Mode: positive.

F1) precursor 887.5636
210.090 : 15 C11H14O4+•, 252.267 : 16, 271.242 : 15 C20H31+, 283.015 : 29 C15H8O4P+, 298.183 : 17, 341.301 : 22, 573.479 : 15, 626.507 : 21, 627.535 : 89 C41H71O4+, 628.429 : 15, 628.532 : 100, 629.550 : 26 C41H73O4+, 656.029 : 14, 758.485 : 16
Identity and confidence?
Likely the lipid PI 38:4 (C47H83O13P, [M+H]+). Confidence 0.74. Retention 1.6 min.

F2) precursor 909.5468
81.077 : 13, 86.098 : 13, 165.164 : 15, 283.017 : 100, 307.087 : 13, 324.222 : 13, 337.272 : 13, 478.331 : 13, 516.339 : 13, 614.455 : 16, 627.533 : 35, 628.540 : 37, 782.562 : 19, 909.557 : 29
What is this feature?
No confident formula. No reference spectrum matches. Retention 1.6 min.

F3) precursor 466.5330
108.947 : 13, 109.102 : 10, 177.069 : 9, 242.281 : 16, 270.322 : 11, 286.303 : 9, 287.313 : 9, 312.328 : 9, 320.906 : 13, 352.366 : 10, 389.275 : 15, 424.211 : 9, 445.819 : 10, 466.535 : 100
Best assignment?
Ion formula probably C32H68N+. Retention 1.8 min.

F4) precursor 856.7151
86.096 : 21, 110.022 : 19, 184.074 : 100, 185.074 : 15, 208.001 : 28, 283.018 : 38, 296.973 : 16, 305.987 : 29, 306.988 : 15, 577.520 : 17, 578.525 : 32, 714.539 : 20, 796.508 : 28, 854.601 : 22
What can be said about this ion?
A weak lead: PC O-42:2, C50H98NO7P, [M+H]+. Retention 2.2 min.

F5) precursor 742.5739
95.083 : 8, 146.980 : 10, 167.981 : 14, 184.074 : 100, 184.105 : 14, 184.899 : 8, 308.294 : 11 C20H38NO+, 337.163 : 9, 339.284 : 8, 605.549 : 70 C39H73O4+, 606.555 : 14, 681.480 : 11, 740.536 : 11, 742.579 : 9 C42H81NO7P+ (precursor)
Which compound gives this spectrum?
C42H81NO7P+; most likely C42H80NO7P as [M+H]+. No structure assigned. Likely class: Glycerophospholipids. Confidence 0.71. Retention 2.8 min.

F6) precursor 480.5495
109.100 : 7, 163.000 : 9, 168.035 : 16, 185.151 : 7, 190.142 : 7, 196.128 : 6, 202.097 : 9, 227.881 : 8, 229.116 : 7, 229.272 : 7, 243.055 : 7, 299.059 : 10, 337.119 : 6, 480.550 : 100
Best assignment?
Ion formula probably C33H70N+. Retention 3.0 min.

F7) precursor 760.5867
86.098 : 6, 104.012 : 6, 146.981 : 16, 164.990 : 11, 183.828 : 8, 184.074 : 100, 185.077 : 17, 185.990 : 7, 284.011 : 6, 339.288 : 8 C21H39O3+, 697.477 : 8, 756.551 : 13, 758.552 : 9, 760.585 : 16 C42H83NO8P+ (precursor)
What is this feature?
Likely the lipid PC 34:1 (C42H82NO8P, [M+H]+). Confidence 0.74. Retention 3.3 min.

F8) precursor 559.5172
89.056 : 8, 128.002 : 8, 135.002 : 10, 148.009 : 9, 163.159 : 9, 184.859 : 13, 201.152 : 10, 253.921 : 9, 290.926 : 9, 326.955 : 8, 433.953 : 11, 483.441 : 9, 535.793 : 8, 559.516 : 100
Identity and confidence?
Ion formula probably C34H68N2NaO2+. Another ion of the same compound would help confirm this. Retention 3.3 min.

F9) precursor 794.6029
95.085 : 7 C7H11+, 146.982 : 9, 184.073 : 100, 185.079 : 14, 186.080 : 9, 226.950 : 7, 369.224 : 7 C27H29O+, 438.229 : 8, 610.490 : 7, 734.523 : 10, 735.517 : 10, 737.548 : 7 C43H78O7P+, 792.591 : 9, 794.600 : 10 C46H85NO7P+ (precursor)
What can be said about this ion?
C46H85NO7P+; most likely C46H84NO7P as [M+H]+. No structure assigned. Confidence 0.94. Retention 3.4 min.

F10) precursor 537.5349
208.897 : 4, 229.086 : 4, 233.020 : 4, 254.256 : 6, 279.895 : 6, 281.295 : 13 C18H37N2+, 282.280 : 100 C18H36NO+, 283.282 : 13, 284.288 : 5, 297.230 : 5, 299.305 : 15 C18H39N2O+, 300.310 : 7, 310.304 : 4, 337.109 : 4
Which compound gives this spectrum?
C34H69N2O2+; most likely C34H68N2O2 as [M+H]+. No structure assigned. This scan alone may not settle the call. Confidence 0.72. Retention 3.4 min.
Possible structures for C34H68N2O2 [M+H]+ (probability): N-[2-(hexadecanoylamino)ethyl]hexadecanamide, CCCCCCCCCCCCCCCC(=O)NCCNC(=O)CCCCCCCCCCCCCCC: 22% | 2-hexyl-N-[2-(2-hexyldecanoylamino)ethyl]decanamide, CCCCCCCCC(CCCCCC)C(=O)NCCNC(=O)C(CCCCCC)CCCCCCCC: 3% | not listed: 75%

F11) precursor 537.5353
80.948 : 5, 100.012 : 6, 135.003 : 5, 136.125 : 5, 176.031 : 5, 239.248 : 7 C15H31N2+, 254.247 : 6 C16H32NO+, 281.296 : 22 C18H37N2+, 282.094 : 5, 282.279 : 100 C18H36NO+, 283.283 : 34, 299.303 : 23, 300.308 : 12, 310.316 : 5
Which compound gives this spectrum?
C34H69N2O2+; most likely C34H68N2O2 as [M+H]+. No structure assigned. This scan alone may not settle the call. Confidence 0.72. Retention 3.4 min.
Possible structures for C34H68N2O2 [M+H]+ (probability): N-[2-(hexadecanoylamino)ethyl]hexadecanamide, CCCCCCCCCCCCCCCC(=O)NCCNC(=O)CCCCCCCCCCCCCCC: 22% | 2-hexyl-N-[2-(2-hexyldecanoylamino)ethyl]decanamide, CCCCCCCCC(CCCCCC)C(=O)NCCNC(=O)C(CCCCCC)CCCCCCCC: 3% | not listed: 75%

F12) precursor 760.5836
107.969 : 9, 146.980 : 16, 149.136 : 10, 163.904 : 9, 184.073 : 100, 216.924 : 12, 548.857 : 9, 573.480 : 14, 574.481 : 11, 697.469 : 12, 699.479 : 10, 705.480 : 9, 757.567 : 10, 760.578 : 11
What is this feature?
Likely the lipid PC 34:1 (C42H82NO8P, [M+H]+). Confidence 0.74. Retention 3.8 min.

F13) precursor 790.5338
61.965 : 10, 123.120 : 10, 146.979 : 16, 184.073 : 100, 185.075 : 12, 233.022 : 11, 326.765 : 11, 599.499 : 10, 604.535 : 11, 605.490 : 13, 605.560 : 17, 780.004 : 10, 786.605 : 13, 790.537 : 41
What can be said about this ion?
Ion formula probably C45H77NO8P+. Retention 3.9 min.

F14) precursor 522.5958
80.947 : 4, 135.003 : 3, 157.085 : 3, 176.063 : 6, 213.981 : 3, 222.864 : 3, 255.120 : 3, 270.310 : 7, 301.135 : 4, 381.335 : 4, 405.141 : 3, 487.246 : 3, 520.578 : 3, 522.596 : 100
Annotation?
Ion formula probably C36H76N+. Retention 3.9 min.

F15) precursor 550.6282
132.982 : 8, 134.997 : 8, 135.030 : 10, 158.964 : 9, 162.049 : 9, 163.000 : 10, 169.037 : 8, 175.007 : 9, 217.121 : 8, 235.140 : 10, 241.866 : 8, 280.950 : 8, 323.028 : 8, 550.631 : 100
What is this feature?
Ion formula probably C38H80N+. Retention 4.0 min.

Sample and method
Acquired on: maXis
Run details: run type: blank; method: C18 reversed-phase, positive ESI, maXis qTOF
Title: Cross Sectional CF Sputum Samples
